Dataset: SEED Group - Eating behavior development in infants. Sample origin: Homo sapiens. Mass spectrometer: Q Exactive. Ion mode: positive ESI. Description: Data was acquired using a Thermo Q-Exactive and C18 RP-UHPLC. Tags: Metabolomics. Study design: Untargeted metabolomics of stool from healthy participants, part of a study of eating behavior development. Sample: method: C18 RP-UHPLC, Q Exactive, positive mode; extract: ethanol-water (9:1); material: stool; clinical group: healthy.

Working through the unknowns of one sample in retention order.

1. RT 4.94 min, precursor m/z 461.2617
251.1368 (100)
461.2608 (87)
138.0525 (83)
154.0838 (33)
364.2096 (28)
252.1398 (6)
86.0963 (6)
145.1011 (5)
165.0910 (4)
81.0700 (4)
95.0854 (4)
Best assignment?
Ion C23H38N2NaO6+, likely [M+Na]+ of C23H38N2O6; structure open. Estimated probability 0.87.
Peak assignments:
461.2608 C23H38N2NaO6+ (precursor)
364.2096 C18H31NNaO5+ (loss of C5H7NO)
251.1368 C11H20N2NaO3+
165.0910 C10H13O2+
154.0838 C6H13NNaO2+
145.1011 C11H13+
138.0525 C5H9NNaO2+
95.0854 C7H11+
86.0963 C5H12N+
81.0700 C6H9+

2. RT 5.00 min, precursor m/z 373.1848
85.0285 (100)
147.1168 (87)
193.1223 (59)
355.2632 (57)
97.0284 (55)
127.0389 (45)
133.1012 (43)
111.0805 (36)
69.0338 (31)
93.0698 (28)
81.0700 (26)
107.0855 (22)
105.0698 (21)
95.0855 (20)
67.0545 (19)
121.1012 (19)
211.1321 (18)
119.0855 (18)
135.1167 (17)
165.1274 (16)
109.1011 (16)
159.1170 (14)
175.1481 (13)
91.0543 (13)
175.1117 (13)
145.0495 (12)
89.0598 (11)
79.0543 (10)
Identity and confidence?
Best ion formula, uncertain: C18H29O8+. Another ion of the same compound would help confirm this. Estimated probability 0.86.
Peak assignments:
211.1321 C12H19O3+
193.1223 C12H17O2+
175.1481 C13H19+
175.1117 C12H15O+
165.1274 C11H17O+
159.1170 C12H15+
147.1168 C11H15+
145.0495 C6H9O4+
135.1167 C10H15+
127.0389 C6H7O3+
121.1012 C9H13+
119.0855 C9H11+
111.0805 C7H11O+
109.1011 C8H13+
107.0855 C8H11+
105.0698 C8H9+
97.0284 C5H5O2+
95.0855 C7H11+
93.0698 C7H9+
91.0543 C7H7+
89.0598 C4H9O2+
85.0285 C4H5O2+
81.0700 C6H9+
79.0543 C6H7+
69.0338 C4H5O+
67.0545 C5H7+

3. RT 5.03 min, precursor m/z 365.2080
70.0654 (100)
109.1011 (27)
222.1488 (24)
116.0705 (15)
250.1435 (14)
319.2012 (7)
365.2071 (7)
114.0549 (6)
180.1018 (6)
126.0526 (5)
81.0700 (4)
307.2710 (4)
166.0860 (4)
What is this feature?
Ion C19H29N2O5+, likely [M+H]+ of C19H28N2O5; structure open. Estimated probability 0.76.
Peak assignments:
365.2071 C19H29N2O5+ (precursor)
319.2012 C18H27N2O3+ (loss of CH2O2)
250.1435 C14H20NO3+
222.1488 C13H20NO2+
180.1018 C10H14NO2+
166.0860 C9H12NO2+
116.0705 C5H10NO2+
114.0549 C5H8NO2+
109.1011 C8H13+
81.0700 C6H9+
70.0654 C4H8N+

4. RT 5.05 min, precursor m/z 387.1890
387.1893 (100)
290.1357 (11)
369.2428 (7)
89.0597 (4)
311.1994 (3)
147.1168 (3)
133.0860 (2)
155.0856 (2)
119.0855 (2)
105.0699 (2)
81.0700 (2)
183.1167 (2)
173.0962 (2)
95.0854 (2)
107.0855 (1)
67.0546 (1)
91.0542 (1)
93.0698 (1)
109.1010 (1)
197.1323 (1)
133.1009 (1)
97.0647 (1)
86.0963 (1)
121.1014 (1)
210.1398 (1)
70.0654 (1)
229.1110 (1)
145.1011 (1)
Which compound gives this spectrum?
Small ions: 155.0856 C12H11+, 147.1168 C11H15+, 145.1011 C11H13+, 121.1014 C9H13+, 119.0855 C9H11+, 109.1010 C8H13+, 107.0855 C8H11+, 105.0699 C8H9+, 97.0647 C6H9O+, 95.0854 C7H11+, 93.0698 C7H9+, 91.0542 C7H7+, 89.0597 C4H9O2+, 86.0963 C5H12N+, 81.0700 C6H9+, 70.0654 C4H8N+, 67.0546 C5H7+. Commonly read as 89.0597 (polyethylene glycol unit), though other structures fit. Formula: undetermined. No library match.

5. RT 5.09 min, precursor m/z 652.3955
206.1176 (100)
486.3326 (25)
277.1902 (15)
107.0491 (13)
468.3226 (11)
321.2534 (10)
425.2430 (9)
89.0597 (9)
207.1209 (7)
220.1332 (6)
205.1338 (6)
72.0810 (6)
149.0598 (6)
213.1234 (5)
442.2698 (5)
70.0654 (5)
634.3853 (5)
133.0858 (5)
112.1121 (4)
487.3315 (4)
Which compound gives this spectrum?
Small ions: 107.0491 C7H7O+, 89.0597 C4H9O2+, 72.0810 C4H10N+. Candidate ion formulas, none certain: C37H54N3O7+ 0.22. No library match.

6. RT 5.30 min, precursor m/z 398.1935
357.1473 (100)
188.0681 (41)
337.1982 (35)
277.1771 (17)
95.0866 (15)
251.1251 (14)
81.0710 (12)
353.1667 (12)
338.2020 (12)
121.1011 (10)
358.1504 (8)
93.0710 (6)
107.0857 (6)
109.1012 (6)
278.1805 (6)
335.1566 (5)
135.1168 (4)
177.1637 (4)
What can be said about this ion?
Small ions: 121.1011 C9H13+, 109.1012 C8H13+, 107.0857 C8H11+. Formula: undetermined. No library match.

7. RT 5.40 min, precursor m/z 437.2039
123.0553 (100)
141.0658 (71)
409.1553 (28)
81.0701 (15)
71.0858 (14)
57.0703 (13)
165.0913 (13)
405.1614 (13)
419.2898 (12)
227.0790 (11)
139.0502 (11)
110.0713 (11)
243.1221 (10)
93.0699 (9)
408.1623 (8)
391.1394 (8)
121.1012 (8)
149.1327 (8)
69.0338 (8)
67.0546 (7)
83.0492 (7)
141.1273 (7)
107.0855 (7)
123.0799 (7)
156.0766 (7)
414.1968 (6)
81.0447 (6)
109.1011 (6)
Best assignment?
Ion C23H30N2NaO5+, likely [M+Na]+ of C23H30N2O5; structure open. Another ion of the same compound would help confirm this. Estimated probability 0.85.
Peak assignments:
243.1221 C12H19O5+
227.0790 C11H12N2NaO2+
165.0913 C10H13O2+
149.1327 C11H17+
141.1273 C9H17O+
141.0658 C6H9N2O2+
139.0502 C6H7N2O2+
123.0799 C8H11O+
123.0553 C6H7N2O+
121.1012 C9H13+
109.1011 C8H13+
107.0855 C8H11+
93.0699 C7H9+
83.0492 C5H7O+
81.0701 C6H9+
81.0447 C4H5N2+
71.0858 C5H11+
69.0338 C4H5O+
67.0546 C5H7+
57.0703 C4H9+

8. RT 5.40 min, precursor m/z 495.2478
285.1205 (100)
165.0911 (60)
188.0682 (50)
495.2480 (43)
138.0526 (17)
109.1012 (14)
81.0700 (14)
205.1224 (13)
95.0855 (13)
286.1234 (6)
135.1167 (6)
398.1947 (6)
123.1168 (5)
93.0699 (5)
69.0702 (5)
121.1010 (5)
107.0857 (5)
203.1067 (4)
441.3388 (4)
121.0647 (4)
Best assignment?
Small ions: 135.1167 C10H15+, 123.1168 C9H15+, 121.1010 C9H13+, 109.1012 C8H13+, 95.0855 C7H11+, 93.0699 C7H9+, 81.0700 C6H9+, 69.0702 C5H9+. Candidate ion formulas, none certain: C28H35N2O6+ 0.44. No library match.
